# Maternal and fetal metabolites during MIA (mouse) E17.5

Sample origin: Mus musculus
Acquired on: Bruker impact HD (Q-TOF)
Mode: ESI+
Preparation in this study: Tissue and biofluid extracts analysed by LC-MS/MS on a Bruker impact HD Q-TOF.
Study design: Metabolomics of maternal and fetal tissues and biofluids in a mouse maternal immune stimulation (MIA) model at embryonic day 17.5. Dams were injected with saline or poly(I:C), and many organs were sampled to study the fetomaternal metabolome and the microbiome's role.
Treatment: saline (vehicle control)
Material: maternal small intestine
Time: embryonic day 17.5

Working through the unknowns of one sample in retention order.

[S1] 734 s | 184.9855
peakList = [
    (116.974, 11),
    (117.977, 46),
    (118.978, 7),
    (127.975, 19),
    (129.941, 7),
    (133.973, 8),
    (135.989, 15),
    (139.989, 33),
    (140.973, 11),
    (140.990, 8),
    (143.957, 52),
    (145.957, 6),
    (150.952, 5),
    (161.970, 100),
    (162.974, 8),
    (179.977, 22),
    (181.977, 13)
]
Likely inorganic or metal-containing ion.

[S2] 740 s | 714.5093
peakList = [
    (83.087, 10),
    (87.043, 19, "C4H7O2+"),
    (95.086, 13, "C7H11+"),
    (117.963, 6),
    (142.942, 6),
    (150.136, 6),
    (184.074, 18, "C5H15NO4P+"),
    (193.143, 6, "C9H21O4+"),
    (203.128, 8, "C10H19O4+"),
    (239.228, 9),
    (302.238, 5),
    (308.293, 7),
    (337.276, 13, "C24H35N+•"),
    (397.130, 7),
    (462.302, 7),
    (502.327, 7),
    (573.412, 8),
    (573.484, 100),
    (574.395, 8),
    (574.487, 27),
    (575.502, 7, "C37H67O4+"),
    (577.471, 15, "C35H63NO5+•"),
    (577.519, 97, "C37H69O4+"),
    (578.526, 23),
    (667.086, 6),
    (672.351, 7),
    (712.513, 6),
    (714.500, 30, "C39H73NO8P+ precursor")
]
Ion formula C39H73NO8P+; adduct and structure open.

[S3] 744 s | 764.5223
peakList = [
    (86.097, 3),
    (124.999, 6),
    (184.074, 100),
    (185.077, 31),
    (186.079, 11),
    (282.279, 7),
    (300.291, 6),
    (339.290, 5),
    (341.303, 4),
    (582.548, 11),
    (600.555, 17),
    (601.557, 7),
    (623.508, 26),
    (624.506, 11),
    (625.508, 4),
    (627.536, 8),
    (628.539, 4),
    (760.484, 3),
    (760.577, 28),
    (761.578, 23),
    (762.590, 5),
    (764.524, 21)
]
Ion formula C43H75NO8P+; adduct and structure open.

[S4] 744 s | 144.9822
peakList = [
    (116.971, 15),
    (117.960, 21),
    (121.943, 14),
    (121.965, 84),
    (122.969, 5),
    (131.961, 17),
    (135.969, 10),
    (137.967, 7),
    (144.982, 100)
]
Likely inorganic or metal-containing ion.

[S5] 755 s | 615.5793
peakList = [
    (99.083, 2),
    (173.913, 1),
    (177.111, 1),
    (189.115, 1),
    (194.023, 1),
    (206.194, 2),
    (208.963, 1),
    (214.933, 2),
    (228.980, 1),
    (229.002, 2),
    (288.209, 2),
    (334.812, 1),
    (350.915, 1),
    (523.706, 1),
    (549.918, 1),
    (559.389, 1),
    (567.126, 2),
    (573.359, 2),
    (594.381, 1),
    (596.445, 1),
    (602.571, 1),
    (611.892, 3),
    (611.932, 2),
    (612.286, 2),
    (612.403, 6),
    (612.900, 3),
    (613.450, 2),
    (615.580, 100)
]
Tentative composition C38H76N2NaO2+. Another ion of the same compound would help confirm this.

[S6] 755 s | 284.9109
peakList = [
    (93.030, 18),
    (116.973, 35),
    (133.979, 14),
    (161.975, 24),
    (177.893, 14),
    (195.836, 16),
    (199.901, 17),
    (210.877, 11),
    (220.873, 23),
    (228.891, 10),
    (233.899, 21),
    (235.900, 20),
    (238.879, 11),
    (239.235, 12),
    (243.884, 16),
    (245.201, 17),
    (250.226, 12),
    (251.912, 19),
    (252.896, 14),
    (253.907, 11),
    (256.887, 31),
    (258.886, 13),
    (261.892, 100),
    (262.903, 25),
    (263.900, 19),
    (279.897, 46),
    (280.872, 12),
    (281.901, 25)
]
Likely inorganic or metal-containing ion.

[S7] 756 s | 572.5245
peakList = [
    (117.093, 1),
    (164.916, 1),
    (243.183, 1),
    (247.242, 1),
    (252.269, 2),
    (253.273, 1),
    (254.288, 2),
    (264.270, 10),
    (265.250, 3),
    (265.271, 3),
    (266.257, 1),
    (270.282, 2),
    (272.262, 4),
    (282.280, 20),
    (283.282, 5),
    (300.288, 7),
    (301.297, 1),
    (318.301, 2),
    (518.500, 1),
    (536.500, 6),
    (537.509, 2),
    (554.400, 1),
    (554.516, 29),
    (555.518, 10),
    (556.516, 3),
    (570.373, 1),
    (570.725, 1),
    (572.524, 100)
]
Ion formula C34H70NO5+; adduct and structure open. This scan alone may not settle the call.

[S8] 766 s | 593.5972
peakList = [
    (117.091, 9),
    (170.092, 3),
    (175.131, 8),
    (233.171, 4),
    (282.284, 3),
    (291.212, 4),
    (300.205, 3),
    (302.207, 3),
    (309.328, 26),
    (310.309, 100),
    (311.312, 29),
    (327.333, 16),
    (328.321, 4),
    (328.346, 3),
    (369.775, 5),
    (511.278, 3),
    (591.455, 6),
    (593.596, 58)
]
Ion formula C38H77N2O2+; adduct and structure open. This scan alone may not settle the call.

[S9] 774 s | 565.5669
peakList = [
    (133.066, 4),
    (164.911, 3),
    (241.151, 4),
    (281.296, 7, "C18H37N2+"),
    (282.279, 75, "C18H36NO+"),
    (283.283, 11),
    (299.308, 25),
    (300.312, 6),
    (309.329, 12),
    (310.310, 93, "C20H40NO+"),
    (311.314, 20),
    (327.337, 27, "C20H43N2O+"),
    (328.345, 7),
    (540.030, 3),
    (562.228, 3),
    (562.320, 14),
    (562.360, 5),
    (563.349, 4),
    (563.386, 4),
    (563.432, 5),
    (565.567, 100, "C36H73N2O2+ precursor")
]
Likely N-[2-(hexadecanoylamino)ethyl]octadecanamide, CCCCCCCCCCCCCCCCCC(=O)NCCNC(=O)CCCCCCCCCCCCCCC or a close isomer (C36H72N2O2, [M+H]+). Likely class: Fatty Acyls. This scan alone may not settle the call.
Structure candidates for C36H72N2O2 [M+H]+, most likely first: N-[2-(hexadecanoylamino)ethyl]octadecanamide, CCCCCCCCCCCCCCCCCC(=O)NCCNC(=O)CCCCCCCCCCCCCCC, p=0.74 | something else, p=0.26

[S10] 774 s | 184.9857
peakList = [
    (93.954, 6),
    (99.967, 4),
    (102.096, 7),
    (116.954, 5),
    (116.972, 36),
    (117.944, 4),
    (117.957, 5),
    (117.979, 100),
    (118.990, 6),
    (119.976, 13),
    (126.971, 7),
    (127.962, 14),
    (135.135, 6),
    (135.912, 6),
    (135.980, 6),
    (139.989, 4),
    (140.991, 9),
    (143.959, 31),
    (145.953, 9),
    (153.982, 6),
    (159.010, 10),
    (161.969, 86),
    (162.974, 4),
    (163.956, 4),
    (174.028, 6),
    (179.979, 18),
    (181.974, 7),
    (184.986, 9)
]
Likely inorganic or metal-containing ion.

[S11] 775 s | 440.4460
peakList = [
    (87.039, 5),
    (111.117, 4, "C8H15+"),
    (174.003, 3),
    (183.063, 4),
    (188.982, 5),
    (198.020, 4),
    (201.057, 4),
    (203.122, 4),
    (216.957, 3),
    (226.251, 11),
    (233.085, 7),
    (241.211, 7),
    (244.263, 71, "C15H34NO+"),
    (245.265, 15),
    (337.175, 4),
    (352.960, 6),
    (356.693, 5),
    (374.213, 4),
    (382.213, 4),
    (382.723, 5),
    (396.432, 6),
    (397.712, 5),
    (409.767, 5),
    (417.744, 4),
    (421.247, 5),
    (423.424, 4),
    (438.228, 4),
    (440.446, 100, "C28H58NO2+ precursor")
]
Tentative composition C28H58NO2+.

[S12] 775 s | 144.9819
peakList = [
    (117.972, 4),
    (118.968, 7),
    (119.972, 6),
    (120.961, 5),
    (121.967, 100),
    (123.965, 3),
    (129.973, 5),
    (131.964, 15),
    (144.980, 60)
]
Likely inorganic or metal-containing ion.

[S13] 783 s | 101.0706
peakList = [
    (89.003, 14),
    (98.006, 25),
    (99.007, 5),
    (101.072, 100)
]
Tentative composition C4H9N2O+. This scan alone may not settle the call.

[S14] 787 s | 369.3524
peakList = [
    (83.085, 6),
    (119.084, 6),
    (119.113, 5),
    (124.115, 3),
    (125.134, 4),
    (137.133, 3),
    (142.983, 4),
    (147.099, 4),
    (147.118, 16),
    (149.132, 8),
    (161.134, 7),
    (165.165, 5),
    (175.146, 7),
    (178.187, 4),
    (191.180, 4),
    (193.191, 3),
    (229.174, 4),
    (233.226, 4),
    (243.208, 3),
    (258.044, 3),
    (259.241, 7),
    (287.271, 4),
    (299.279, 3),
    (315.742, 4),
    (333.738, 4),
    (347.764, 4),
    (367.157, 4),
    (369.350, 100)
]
Tentative composition C27H45+.

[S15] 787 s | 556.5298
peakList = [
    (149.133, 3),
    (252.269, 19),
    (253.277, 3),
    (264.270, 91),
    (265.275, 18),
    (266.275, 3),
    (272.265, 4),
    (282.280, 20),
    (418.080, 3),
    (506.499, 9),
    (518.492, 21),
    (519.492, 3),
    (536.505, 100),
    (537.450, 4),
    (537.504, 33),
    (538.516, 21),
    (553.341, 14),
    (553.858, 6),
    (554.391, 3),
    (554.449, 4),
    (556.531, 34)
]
Tentative composition C34H70NO4+.

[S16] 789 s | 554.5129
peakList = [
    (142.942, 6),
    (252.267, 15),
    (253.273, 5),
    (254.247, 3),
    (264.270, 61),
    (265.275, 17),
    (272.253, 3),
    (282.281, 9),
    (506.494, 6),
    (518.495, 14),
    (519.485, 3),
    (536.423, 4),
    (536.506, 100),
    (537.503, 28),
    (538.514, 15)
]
Tentative composition C34H68NO4+. This scan alone may not settle the call.

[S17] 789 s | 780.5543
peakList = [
    (124.998, 3),
    (146.983, 4),
    (184.073, 100, "C5H15NO4P+"),
    (185.077, 4),
    (206.139, 4, "C9H20NO4+"),
    (387.290, 5, "C25H39O3+"),
    (597.487, 4),
    (637.544, 6),
    (638.575, 3),
    (693.992, 12),
    (721.473, 8),
    (736.045, 5),
    (778.085, 4),
    (778.568, 9),
    (780.552, 28, "C44H79NO8P+ precursor")
]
Likely formula C44H78NO8P ([M+H]+, ion C44H79NO8P+).

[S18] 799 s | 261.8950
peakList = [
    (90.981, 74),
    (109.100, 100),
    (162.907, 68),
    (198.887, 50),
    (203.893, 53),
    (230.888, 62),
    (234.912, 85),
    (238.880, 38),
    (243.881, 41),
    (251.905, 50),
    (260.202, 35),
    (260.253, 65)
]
Likely inorganic or metal-containing ion.

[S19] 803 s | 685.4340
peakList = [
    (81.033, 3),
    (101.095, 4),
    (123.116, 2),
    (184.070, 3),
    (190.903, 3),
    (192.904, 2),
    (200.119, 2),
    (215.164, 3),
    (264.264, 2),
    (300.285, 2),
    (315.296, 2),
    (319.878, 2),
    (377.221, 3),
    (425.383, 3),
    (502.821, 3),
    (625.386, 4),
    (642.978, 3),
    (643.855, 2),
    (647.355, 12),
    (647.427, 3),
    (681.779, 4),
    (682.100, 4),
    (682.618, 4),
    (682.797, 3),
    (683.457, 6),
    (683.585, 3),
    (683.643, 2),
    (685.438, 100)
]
Tentative composition C42H63NaO4P+. Another ion of the same compound would help confirm this.
